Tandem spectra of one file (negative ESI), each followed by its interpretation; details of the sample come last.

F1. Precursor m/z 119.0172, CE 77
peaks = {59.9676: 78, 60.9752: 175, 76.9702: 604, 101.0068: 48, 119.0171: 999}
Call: Best ion formula, uncertain: C4H7O2S-. (p = 0.51). Retention time: 18.4 min.
Annotated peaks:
  60.9752 = CHOS- loss of C3H6O
  76.9702 = CHO2S- loss of C3H6
  101.0068 = C4H5OS- loss of H2O
  119.0171 = C4H7O2S- (precursor)

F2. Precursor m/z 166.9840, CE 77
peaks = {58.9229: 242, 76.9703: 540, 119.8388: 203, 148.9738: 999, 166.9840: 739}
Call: Likely inorganic or metal-containing ion. (p = 0.65). Retention time: 18.4 min.

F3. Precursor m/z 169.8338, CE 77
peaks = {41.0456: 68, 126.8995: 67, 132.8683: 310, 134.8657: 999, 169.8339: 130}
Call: Likely inorganic or metal-containing ion. (p = 0.65). Retention time: 18.4 min.

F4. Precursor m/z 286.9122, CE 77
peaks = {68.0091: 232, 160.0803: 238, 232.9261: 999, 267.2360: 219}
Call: Likely inorganic or metal-containing ion. A better scan would help confirm this. (p = 0.78). Retention time: 18.4 min.

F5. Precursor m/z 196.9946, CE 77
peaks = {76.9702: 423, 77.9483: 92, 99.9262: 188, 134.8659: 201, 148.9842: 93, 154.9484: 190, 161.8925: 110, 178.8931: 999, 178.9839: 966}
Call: Likely inorganic or metal-containing ion. (p = 0.80) The spectrum may be mixed. Retention time: 18.4 min.

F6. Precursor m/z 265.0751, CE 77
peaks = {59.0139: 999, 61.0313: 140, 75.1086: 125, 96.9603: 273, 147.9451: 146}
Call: Best ion formula, uncertain: C10H17O6S-. (p = 0.52). Retention time: 18.4 min.
Annotated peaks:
  59.0139 = C2H3O2-
  96.9603 = HO4S-

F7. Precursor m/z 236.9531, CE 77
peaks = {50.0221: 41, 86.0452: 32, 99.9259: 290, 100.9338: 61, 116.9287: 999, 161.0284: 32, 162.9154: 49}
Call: Likely inorganic or metal-containing ion. A better scan would help confirm this. (p = 0.78). Retention time: 18.4 min.

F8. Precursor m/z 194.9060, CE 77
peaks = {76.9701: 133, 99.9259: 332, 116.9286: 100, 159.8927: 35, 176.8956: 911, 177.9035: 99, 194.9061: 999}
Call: Likely inorganic or metal-containing ion. (p = 0.80). Retention time: 18.4 min.

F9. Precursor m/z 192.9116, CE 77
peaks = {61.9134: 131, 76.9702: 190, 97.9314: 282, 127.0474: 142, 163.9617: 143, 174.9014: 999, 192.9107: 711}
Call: Likely inorganic or metal-containing ion. A better scan would help confirm this. (p = 0.78). Retention time: 18.4 min.

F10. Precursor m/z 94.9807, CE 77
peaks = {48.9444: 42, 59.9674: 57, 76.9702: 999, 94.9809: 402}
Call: Composition CH3O3S-; not identified further. A better scan would help confirm this. (p = 0.93). Retention time: 18.4 min.
Candidates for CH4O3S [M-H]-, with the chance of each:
  Methanesulfonic acid, CS(=O)(=O)O 26%
  C=S(=O)(O)O 3%
  something else 71%
Annotated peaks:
  76.9702 = CHO2S- loss of H2O
  94.9809 = CH3O3S- (precursor)

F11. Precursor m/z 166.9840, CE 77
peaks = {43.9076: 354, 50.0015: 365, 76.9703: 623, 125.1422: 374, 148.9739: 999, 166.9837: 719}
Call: Likely inorganic or metal-containing ion. (p = 0.65). Retention time: 18.4 min.

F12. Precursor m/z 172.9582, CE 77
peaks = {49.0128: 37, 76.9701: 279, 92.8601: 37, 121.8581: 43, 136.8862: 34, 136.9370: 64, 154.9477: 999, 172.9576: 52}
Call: Best ion formula, uncertain: C2H5O5S2-. A better scan would help confirm this. (p = 0.81). Retention time: 18.5 min.
Annotated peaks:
  76.9701 = CHO2S- loss of CH4O3S
  136.9370 = C2HO3S2- loss of 2 H2O
  154.9477 = C2H3O4S2- loss of H2O
  172.9576 = C2H5O5S2- (precursor)

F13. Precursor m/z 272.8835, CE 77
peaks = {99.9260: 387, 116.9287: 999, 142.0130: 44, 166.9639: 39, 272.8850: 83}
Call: Likely inorganic or metal-containing ion. (p = 0.65). Retention time: 18.5 min.

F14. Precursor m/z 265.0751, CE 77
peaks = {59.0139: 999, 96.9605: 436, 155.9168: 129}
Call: Best ion formula, uncertain: C10H17O6S-. (p = 0.87). Retention time: 18.5 min.
Annotated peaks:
  59.0139 = C2H3O2-
  96.9605 = HO4S-

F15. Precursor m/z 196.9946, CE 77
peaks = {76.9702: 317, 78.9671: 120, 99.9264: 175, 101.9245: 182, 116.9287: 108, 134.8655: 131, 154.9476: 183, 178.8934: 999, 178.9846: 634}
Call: Likely inorganic or metal-containing ion. (p = 0.80) The spectrum may be mixed. Retention time: 18.5 min.

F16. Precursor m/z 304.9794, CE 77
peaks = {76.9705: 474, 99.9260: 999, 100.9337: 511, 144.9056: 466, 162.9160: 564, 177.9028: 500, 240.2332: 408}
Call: Likely inorganic or metal-containing ion. (p = 0.80). Retention time: 18.5 min.

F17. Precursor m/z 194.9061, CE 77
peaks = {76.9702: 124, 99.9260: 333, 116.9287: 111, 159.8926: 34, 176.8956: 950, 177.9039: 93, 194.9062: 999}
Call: Likely inorganic or metal-containing ion. (p = 0.80). Retention time: 18.5 min.

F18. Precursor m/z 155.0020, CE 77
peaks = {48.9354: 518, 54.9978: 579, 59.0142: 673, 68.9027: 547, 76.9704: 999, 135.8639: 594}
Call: Likely inorganic or metal-containing ion. (p = 0.80). Retention time: 18.5 min.

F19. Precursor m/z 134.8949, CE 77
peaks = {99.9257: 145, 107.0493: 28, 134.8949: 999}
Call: Likely inorganic or metal-containing ion. A better scan would help confirm this. (p = 0.78). Retention time: 18.5 min.

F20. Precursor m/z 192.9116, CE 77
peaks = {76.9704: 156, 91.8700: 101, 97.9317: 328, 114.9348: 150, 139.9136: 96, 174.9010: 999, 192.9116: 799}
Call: Likely inorganic or metal-containing ion. A better scan would help confirm this. (p = 0.78). Retention time: 18.5 min.

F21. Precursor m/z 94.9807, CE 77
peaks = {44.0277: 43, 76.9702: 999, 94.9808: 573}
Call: Composition CH3O3S-; not identified further. A better scan would help confirm this. (p = 0.94). Retention time: 18.5 min.
Candidates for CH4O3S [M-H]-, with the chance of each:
  Methanesulfonic acid, CS(=O)(=O)O 23%
  C=S(=O)(O)O 4%
  something else 73%
Annotated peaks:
  76.9702 = CHO2S- loss of H2O
  94.9808 = CH3O3S- (precursor)

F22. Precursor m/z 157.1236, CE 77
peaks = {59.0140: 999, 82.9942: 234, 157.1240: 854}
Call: Ion C9H17O2-, likely [M-H]- of C9H18O2; structure open. A better scan would help confirm this. (p = 0.77) The spectrum may be mixed. Retention time: 18.5 min.
Candidates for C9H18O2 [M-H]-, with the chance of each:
  Heptyl acetate, CCCCCCCOC(C)=O 30%
  something else 70%
Annotated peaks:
  59.0140 = C2H3O2- loss of C7H14
  157.1240 = C9H17O2- (precursor)

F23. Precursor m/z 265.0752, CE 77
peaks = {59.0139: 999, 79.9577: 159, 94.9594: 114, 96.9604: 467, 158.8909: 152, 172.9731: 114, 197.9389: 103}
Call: Best ion formula, uncertain: C10H17O6S-. A better scan would help confirm this. (p = 0.87). Retention time: 18.5 min.
Annotated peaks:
  59.0139 = C2H3O2-
  96.9604 = HO4S-

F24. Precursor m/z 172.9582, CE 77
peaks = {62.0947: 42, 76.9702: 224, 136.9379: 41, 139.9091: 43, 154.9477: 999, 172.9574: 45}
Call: Best ion formula, uncertain: C2H5O5S2-. A better scan would help confirm this. (p = 0.87). Retention time: 18.5 min.
Annotated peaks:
  76.9702 = CHO2S- loss of CH4O3S
  136.9379 = C2HO3S2- loss of 2 H2O
  154.9477 = C2H3O4S2- loss of H2O
  172.9574 = C2H5O5S2- (precursor)

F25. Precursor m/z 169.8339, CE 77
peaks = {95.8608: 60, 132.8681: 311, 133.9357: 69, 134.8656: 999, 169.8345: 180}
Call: Likely inorganic or metal-containing ion. (p = 0.65). Retention time: 18.5 min.

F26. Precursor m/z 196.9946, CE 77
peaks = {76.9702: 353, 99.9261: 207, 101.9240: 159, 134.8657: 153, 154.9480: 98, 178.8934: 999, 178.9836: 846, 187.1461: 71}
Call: Likely inorganic or metal-containing ion. (p = 0.80) The spectrum may be mixed. Retention time: 18.5 min.

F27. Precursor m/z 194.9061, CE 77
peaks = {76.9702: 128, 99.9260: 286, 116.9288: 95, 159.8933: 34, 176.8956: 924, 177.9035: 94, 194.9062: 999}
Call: Likely inorganic or metal-containing ion. (p = 0.80). Retention time: 18.5 min.

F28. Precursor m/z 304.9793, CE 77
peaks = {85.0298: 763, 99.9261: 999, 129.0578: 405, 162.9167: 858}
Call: Likely inorganic or metal-containing ion. A better scan would help confirm this. (p = 0.78). Retention time: 18.5 min.

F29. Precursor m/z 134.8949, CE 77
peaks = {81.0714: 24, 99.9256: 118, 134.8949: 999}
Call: Likely inorganic or metal-containing ion. A better scan would help confirm this. (p = 0.78). Retention time: 18.6 min.

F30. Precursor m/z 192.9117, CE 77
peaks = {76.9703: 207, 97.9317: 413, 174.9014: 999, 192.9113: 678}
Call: Likely inorganic or metal-containing ion. A better scan would help confirm this. (p = 0.78). Retention time: 18.6 min.

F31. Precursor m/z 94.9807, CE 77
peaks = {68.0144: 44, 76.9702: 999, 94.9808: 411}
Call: Ion CH3O3S-, likely [M-H]- of CH4O3S; structure open. A better scan would help confirm this. (p = 0.72). Retention time: 18.6 min.
Candidates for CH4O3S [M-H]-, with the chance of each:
  Methanesulfonic acid, CS(=O)(=O)O 29%
  C=S(=O)(O)O 5%
  hydroxymethanesulfinic acid, O=S(O)CO 3%
  something else 63%
Annotated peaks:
  76.9702 = CHO2S- loss of H2O
  94.9808 = CH3O3S- (precursor)

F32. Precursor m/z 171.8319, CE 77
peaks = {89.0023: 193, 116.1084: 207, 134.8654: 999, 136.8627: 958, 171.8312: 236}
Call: Likely inorganic or metal-containing ion. (p = 0.65). Retention time: 18.6 min.

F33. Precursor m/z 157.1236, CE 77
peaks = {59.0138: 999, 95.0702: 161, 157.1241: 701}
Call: Ion C9H17O2-, likely [M-H]- of C9H18O2; structure open. A better scan would help confirm this. (p = 0.78) The spectrum may be mixed. Retention time: 18.6 min.
Candidates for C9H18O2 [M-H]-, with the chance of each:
  Heptyl acetate, CCCCCCCOC(C)=O 29%
  something else 71%
Annotated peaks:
  59.0138 = C2H3O2- loss of C7H14
  157.1241 = C9H17O2- (precursor)

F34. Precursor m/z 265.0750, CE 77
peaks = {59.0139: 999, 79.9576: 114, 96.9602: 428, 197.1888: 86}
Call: Ion C10H17O6S-, likely [M-H]- of C10H18O6S; structure open. A better scan would help confirm this. (p = 0.78). Retention time: 18.6 min.
Annotated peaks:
  59.0139 = C2H3O2-
  96.9602 = HO4S-

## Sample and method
Organism: Escherichia coli
MS platform: Thermo Orbitrap Exploris 240
Run details: time: 0 h; dose: 4x MIC; material: bacterial cell pellet; strain: clinical isolate
Dataset: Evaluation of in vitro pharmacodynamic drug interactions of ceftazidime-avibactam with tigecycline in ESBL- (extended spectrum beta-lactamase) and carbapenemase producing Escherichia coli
